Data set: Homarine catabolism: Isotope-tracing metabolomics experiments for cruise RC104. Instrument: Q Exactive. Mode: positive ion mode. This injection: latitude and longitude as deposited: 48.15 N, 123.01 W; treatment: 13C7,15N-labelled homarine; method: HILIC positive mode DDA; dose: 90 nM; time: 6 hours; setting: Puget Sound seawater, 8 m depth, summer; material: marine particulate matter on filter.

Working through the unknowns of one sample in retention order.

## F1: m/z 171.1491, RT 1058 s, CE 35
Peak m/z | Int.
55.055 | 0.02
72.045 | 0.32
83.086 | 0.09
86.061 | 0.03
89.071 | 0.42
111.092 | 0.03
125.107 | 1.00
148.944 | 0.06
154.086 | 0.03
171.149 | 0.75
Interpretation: Neutral losses: C2H6O to 125.107. Ion C9H19N2O+, likely [M+H]+ of C9H18N2O; structure open. This scan alone may not settle the call. The spectrum may be mixed.
Ranked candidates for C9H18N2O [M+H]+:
3-Cyclohexyl-1,1-dimethylurea, CN(C)C(=O)NC1CCCCC1 (0.14)
other (0.86)

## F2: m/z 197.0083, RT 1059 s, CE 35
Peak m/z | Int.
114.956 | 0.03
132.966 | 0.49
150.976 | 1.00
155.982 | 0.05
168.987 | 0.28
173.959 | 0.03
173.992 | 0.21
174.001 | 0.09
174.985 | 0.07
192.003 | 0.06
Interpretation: Reads as inorganic or metal-containing ion.

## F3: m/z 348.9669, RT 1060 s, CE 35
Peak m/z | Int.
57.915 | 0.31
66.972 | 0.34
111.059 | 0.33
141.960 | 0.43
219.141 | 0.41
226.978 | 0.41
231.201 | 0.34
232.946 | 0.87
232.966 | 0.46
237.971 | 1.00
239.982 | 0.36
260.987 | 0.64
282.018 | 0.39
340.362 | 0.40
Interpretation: Reads as inorganic or metal-containing ion.

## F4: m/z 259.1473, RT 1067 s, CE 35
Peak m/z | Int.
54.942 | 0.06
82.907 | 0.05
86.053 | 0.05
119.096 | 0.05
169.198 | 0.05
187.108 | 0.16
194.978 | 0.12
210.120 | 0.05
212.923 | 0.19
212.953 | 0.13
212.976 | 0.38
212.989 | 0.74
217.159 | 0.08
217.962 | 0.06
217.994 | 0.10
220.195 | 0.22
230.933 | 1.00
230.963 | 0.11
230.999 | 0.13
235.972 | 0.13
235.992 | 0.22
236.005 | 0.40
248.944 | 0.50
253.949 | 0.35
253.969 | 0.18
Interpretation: Reads as inorganic or metal-containing ion. This scan alone may not settle the call.

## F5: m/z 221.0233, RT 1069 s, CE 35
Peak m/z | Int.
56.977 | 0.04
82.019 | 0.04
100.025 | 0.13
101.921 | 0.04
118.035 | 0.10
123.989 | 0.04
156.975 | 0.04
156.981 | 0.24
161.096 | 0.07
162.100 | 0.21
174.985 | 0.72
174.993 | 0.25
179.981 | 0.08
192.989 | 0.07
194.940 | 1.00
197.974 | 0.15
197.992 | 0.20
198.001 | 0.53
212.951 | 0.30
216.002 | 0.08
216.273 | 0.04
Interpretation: Reads as inorganic or metal-containing ion. The spectrum may be mixed.

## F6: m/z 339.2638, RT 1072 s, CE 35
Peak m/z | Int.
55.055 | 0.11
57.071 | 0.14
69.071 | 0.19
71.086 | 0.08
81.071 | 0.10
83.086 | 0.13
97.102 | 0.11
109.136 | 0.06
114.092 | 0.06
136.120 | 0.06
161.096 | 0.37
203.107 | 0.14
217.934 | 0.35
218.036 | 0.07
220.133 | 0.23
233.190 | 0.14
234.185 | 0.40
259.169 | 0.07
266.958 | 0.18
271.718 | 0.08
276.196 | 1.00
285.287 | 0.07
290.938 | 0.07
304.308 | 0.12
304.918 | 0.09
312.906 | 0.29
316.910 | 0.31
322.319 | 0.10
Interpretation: Ion formula probably C19H35N2O3+.

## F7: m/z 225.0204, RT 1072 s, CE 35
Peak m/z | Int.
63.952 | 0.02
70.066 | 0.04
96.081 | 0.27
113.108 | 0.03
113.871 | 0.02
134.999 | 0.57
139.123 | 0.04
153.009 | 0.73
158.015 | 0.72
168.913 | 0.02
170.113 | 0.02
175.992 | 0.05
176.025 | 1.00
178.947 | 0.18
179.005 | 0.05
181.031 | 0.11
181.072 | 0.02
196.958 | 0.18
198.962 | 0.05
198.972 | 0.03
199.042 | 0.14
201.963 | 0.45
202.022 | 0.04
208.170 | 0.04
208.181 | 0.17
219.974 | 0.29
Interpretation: Neutral losses: CO2 to 181.031.

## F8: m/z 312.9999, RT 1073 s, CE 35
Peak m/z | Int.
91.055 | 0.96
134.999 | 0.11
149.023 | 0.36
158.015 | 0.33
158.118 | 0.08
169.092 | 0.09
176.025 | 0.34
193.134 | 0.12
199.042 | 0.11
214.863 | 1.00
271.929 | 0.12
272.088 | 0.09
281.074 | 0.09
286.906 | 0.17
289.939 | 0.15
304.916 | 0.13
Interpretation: By mass alone: 91.055 C7H7+.

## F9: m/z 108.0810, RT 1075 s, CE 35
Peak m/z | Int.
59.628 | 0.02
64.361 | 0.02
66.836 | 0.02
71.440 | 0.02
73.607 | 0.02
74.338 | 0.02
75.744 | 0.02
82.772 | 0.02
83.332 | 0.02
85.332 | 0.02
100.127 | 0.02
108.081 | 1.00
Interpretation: Ion formula probably C7H10N+. Possibly formed in the source.

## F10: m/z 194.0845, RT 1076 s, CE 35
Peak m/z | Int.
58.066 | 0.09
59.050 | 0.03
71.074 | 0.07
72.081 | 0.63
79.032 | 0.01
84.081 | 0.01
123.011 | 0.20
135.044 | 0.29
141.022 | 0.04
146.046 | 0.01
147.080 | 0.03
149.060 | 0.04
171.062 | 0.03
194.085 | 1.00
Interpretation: Ion formula probably C7H16NO3S+.

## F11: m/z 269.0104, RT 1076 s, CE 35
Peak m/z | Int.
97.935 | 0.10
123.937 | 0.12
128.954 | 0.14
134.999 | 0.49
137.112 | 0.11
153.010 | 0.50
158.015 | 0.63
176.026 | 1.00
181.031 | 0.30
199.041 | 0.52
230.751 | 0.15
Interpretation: Reads as metal adduct ion.

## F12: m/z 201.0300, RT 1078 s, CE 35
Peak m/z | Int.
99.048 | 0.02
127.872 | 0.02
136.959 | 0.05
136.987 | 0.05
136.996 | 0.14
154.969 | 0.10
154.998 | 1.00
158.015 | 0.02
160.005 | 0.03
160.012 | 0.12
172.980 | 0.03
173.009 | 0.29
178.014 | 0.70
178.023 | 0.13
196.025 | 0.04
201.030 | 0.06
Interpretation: Probably not a sample metabolite as such: magnesium adduct ion, MgC6H11NO3S+. The spectrum may be mixed.

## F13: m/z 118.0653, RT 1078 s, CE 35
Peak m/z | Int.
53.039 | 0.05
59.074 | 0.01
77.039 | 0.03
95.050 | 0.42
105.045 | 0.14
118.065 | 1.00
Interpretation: Ion formula probably C8H8N+.

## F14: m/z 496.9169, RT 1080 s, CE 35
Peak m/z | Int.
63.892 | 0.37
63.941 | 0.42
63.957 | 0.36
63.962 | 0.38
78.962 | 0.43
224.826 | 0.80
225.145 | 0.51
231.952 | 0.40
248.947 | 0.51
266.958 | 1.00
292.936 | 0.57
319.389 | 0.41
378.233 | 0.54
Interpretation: Reads as inorganic or metal-containing ion.

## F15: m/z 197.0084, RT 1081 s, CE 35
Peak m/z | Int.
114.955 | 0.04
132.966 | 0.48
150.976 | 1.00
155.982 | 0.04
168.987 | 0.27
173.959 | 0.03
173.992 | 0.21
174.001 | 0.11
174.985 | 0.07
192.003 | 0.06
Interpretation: Reads as inorganic or metal-containing ion.

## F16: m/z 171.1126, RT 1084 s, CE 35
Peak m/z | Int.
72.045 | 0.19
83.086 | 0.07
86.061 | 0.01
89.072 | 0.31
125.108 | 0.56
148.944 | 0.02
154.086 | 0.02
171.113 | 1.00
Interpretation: Neutral losses: CH2O2 to 125.108. Ion C8H15N2O2+, likely [M+H]+ of C8H14N2O2; structure open. Likely class: Carboxylic acids and derivatives. The spectrum may be mixed.

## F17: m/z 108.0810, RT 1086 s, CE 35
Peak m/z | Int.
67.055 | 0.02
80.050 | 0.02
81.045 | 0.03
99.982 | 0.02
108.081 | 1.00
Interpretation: Neutral losses: C2H4 to 80.050. Ion formula probably C7H10N+.

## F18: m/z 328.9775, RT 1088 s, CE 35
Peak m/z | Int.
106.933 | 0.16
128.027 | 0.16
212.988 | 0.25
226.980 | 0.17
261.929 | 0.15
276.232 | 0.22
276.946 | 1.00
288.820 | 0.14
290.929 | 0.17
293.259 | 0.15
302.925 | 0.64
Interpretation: Reads as inorganic or metal-containing ion.

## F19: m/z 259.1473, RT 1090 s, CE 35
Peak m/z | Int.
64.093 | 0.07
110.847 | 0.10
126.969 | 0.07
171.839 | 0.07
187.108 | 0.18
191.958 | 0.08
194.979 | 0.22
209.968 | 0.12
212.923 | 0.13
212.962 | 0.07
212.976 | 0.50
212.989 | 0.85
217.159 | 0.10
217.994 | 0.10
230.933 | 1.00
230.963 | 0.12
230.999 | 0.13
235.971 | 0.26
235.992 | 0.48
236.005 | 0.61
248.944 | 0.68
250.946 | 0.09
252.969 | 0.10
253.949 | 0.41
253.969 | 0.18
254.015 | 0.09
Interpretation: Reads as inorganic or metal-containing ion. This scan alone may not settle the call.
